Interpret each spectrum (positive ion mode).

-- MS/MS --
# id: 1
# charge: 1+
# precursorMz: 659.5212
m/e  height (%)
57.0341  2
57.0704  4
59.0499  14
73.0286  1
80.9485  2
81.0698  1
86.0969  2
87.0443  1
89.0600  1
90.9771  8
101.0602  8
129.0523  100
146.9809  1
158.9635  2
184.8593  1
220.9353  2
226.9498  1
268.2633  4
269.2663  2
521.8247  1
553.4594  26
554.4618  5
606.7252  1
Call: By mass alone: 101.0602 C5H9O2+, 59.0499 C3H7O+. Retention 70.5 min.

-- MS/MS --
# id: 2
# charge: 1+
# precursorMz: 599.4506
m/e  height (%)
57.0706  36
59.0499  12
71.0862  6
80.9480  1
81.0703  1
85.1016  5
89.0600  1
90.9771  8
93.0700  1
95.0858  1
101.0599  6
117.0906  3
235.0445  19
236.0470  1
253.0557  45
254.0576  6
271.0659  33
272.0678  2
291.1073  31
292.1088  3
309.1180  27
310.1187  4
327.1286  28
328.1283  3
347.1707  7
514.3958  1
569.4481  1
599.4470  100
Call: By mass alone: 101.0599 C5H9O2+, 85.1016 C6H13+, 71.0862 C5H11+, 59.0499 C3H7O+, 57.0706 C4H9+. Retention 70.6 min.

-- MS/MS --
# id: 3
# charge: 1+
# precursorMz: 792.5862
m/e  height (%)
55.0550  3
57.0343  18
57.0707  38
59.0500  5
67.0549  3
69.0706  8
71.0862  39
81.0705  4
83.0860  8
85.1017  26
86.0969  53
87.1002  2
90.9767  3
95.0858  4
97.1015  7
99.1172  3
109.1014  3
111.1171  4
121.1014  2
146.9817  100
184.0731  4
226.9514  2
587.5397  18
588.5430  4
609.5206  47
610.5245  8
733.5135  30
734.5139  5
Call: Mass differences fit C3H9N to 733.5135. By mass alone: 97.1015 C7H13+, 86.0969 C5H12N+, 85.1017 C6H13+, 83.0860 C6H11+, 71.0862 C5H11+, 69.0706 C5H9+, 57.0707 C4H9+, 57.0343 C3H5O+. Retention 70.6 min.

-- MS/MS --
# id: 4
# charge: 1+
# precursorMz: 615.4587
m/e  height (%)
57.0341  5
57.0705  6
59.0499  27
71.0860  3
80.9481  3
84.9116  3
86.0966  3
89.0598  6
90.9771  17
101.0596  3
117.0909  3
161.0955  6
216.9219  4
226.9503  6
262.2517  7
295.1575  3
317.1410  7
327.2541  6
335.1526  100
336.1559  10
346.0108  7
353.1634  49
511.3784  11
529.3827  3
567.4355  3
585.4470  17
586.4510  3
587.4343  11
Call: By mass alone: 89.0598 C4H9O2+, 59.0499 C3H7O+, 57.0705 C4H9+, 57.0341 C3H5O+. Retention 70.6 min.

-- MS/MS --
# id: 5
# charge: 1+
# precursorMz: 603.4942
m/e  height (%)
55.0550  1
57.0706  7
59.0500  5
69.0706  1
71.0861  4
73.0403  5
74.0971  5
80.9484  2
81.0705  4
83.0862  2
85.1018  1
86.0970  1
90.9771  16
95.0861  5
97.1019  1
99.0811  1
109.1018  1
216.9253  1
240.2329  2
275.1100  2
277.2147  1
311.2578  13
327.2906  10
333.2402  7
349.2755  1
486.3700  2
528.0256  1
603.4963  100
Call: By mass alone: 109.1018 C8H13+, 99.0811 C6H11O+, 97.1019 C7H13+, 95.0861 C7H11+, 86.0970 C5H12N+, 85.1018 C6H13+, 83.0862 C6H11+, 81.0705 C6H9+, 74.0971 C4H12N+, 73.0403 C2H5N2O+, 71.0861 C5H11+, 69.0706 C5H9+, 59.0500 C3H7O+, 57.0706 C4H9+, 55.0550 C4H7+. Retention 70.6 min.

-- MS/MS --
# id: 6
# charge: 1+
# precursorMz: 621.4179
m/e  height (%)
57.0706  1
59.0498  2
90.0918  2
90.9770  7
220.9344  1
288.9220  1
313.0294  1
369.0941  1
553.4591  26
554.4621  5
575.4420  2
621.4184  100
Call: By mass alone: 90.0918 C4H12NO+, 59.0498 C3H7O+. Retention 70.6 min.

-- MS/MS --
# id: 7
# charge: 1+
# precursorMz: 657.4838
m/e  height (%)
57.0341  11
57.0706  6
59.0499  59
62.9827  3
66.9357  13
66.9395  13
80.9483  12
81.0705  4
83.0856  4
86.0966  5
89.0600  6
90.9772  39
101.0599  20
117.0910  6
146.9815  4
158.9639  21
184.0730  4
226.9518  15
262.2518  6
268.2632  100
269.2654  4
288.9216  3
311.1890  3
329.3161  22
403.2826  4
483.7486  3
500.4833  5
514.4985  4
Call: Tentative composition C39H70KO5+. Another ion of the same compound would help confirm this. Some main peaks are unassigned, so the spectrum may be mixed. Retention 70.7 min.

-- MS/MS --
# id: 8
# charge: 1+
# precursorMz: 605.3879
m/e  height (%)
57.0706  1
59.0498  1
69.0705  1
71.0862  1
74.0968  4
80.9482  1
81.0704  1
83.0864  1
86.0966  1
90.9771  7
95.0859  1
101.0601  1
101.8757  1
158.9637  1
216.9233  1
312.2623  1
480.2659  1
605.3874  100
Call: By mass alone: 101.0601 C5H9O2+, 95.0859 C7H11+, 86.0966 C5H12N+, 83.0864 C6H11+, 81.0704 C6H9+, 74.0968 C4H12N+, 71.0862 C5H11+, 69.0705 C5H9+, 59.0498 C3H7O+, 57.0706 C4H9+. Retention 70.7 min.

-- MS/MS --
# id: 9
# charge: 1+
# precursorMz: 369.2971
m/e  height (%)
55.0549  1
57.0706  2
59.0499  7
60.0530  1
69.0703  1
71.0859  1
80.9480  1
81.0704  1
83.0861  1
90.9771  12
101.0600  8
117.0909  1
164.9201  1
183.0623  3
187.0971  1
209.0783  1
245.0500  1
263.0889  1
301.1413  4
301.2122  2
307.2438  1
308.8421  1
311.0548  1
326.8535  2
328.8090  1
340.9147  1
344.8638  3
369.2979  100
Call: By mass alone: 101.0600 C5H9O2+, 83.0861 C6H11+, 81.0704 C6H9+, 71.0859 C5H11+, 69.0703 C5H9+, 59.0499 C3H7O+, 57.0706 C4H9+. Retention 70.7 min.

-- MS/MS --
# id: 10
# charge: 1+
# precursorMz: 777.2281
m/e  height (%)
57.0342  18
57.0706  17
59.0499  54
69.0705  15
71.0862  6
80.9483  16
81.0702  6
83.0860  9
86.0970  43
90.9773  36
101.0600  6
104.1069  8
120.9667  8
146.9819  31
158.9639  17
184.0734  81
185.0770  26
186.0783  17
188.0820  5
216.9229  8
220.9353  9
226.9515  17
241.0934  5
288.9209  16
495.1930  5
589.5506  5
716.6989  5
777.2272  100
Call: By mass alone: 104.1069 C5H14NO+, 101.0600 C5H9O2+, 86.0970 C5H12N+, 83.0860 C6H11+, 81.0702 C6H9+, 71.0862 C5H11+, 69.0705 C5H9+, 59.0499 C3H7O+, 57.0706 C4H9+, 57.0342 C3H5O+. Retention 70.9 min.

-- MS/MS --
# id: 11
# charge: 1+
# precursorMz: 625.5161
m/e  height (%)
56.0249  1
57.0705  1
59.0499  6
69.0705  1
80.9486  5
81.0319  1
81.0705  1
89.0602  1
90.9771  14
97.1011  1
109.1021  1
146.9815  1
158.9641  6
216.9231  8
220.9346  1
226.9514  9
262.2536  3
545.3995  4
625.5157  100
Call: Reads as inorganic or metal-containing ion. Retention 70.9 min.

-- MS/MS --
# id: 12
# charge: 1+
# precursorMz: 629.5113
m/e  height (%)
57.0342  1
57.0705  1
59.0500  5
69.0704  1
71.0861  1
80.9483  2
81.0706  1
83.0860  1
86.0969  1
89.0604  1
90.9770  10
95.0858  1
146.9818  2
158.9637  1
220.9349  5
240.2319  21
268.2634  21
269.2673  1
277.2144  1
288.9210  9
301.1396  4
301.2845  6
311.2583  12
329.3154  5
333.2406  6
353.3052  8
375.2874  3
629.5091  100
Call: By mass alone: 95.0858 C7H11+, 89.0604 C4H9O2+, 83.0860 C6H11+, 81.0706 C6H9+, 69.0704 C5H9+, 57.0705 C4H9+. Formula candidates: C35H69N2O7+ (63% of fragment height). Retention 70.9 min.

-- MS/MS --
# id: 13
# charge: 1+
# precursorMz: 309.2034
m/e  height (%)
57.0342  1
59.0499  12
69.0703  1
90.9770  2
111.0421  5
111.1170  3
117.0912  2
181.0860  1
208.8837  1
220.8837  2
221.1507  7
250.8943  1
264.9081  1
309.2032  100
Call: [M+Na]+ of C16H30O4; best candidate, uncertain: 2,2,4-Trimethyl-1,3-pentadienol diisobutyrate, CC(C)C(=O)OCC(C)(C)C(OC(=O)C(C)C)C(C)C. Retention 70.9 min.
Peak assignments: 309.2032: C16H30NaO4+ (precursor); 117.0912: C6H13O2+; 111.1170: C8H15+; 111.0421: C4H8NaO2+; 69.0703: C5H9+; 59.0499: C3H7O+; 57.0342: C3H5O+
Chance of each structure for C16H30O4 [M+Na]+: 67% 2,2,4-Trimethyl-1,3-pentadienol diisobutyrate, CC(C)C(=O)OCC(C)(C)C(OC(=O)C(C)C)C(C)C; 6% (3-butanoyloxy-2,2,4-trimethylpentyl) butanoate, CCCC(=O)OCC(C)(C)C(OC(=O)CCC)C(C)C; 6% 2,4,4-trimethylpentane-1,3-diyl bis(2-methylpropanoate), CC(C)C(=O)OCC(C)C(OC(=O)C(C)C)C(C)(C)C; 21% not listed

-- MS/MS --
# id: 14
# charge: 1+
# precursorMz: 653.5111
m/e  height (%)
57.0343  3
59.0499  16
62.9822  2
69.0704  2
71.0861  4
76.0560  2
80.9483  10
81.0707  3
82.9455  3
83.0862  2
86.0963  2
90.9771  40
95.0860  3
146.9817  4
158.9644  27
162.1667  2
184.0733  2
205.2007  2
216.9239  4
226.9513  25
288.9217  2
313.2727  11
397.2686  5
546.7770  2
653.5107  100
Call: Reads as inorganic or metal-containing ion. Retention 71.0 min.

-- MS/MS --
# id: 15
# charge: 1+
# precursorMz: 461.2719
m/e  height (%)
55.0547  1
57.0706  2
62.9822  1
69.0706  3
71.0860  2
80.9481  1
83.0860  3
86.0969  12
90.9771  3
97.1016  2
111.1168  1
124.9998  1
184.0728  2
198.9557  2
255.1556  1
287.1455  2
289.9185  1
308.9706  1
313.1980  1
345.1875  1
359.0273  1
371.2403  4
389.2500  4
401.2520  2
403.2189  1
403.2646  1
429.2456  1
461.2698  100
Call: Mass differences fit C2H4O2 to 401.2520. By mass alone: 111.1168 C8H15+, 97.1016 C7H13+, 86.0969 C5H12N+, 83.0860 C6H11+, 71.0860 C5H11+, 69.0706 C5H9+, 57.0706 C4H9+. Retention 71.0 min.

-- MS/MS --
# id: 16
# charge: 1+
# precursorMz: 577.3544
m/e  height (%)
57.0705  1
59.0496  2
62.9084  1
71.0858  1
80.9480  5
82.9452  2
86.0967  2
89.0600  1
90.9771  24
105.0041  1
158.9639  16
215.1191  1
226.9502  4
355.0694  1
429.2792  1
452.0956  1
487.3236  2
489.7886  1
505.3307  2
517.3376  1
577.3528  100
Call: By mass alone: 86.0967 C5H12N+, 59.0496 C3H7O+. Retention 71.0 min.

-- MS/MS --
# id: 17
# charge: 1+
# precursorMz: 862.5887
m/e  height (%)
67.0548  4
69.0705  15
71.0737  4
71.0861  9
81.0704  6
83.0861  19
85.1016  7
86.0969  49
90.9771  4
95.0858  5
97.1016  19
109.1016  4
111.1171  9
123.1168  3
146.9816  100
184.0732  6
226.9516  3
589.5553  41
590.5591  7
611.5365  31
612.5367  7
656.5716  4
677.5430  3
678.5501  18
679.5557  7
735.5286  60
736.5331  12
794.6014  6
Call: By mass alone: 111.1171 C8H15+, 97.1016 C7H13+, 95.0858 C7H11+, 86.0969 C5H12N+, 85.1016 C6H13+, 83.0861 C6H11+, 81.0704 C6H9+, 71.0861 C5H11+, 69.0705 C5H9+. Retention 71.0 min.

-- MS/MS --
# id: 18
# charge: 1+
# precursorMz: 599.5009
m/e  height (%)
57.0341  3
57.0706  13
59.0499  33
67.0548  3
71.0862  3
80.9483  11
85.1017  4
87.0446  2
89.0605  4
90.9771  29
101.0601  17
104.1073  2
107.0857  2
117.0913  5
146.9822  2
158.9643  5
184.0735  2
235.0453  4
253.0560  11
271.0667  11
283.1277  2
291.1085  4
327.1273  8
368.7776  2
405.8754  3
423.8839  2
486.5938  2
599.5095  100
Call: By mass alone: 117.0913 C6H13O2+, 107.0857 C8H11+, 104.1073 C5H14NO+, 101.0601 C5H9O2+, 89.0605 C4H9O2+, 87.0446 C4H7O2+, 85.1017 C6H13+, 71.0862 C5H11+, 67.0548 C5H7+, 59.0499 C3H7O+, 57.0706 C4H9+, 57.0341 C3H5O+. Retention 71.1 min.

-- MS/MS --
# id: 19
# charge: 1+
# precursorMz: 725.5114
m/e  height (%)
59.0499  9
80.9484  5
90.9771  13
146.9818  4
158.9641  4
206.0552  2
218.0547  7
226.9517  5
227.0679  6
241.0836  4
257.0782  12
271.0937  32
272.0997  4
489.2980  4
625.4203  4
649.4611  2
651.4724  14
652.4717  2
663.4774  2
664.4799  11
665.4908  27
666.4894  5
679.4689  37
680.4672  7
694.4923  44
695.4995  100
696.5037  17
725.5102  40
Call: Mass differences fit C2H4O2 to 665.4908. By mass alone: 59.0499 C3H7O+. Retention 71.1 min.

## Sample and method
Species: Bathymodiolus azoricus
MS platform: Q Exactive
Preparation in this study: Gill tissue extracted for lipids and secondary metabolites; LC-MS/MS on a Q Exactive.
Material: gill tissue
Title: Bathymodiolus comp
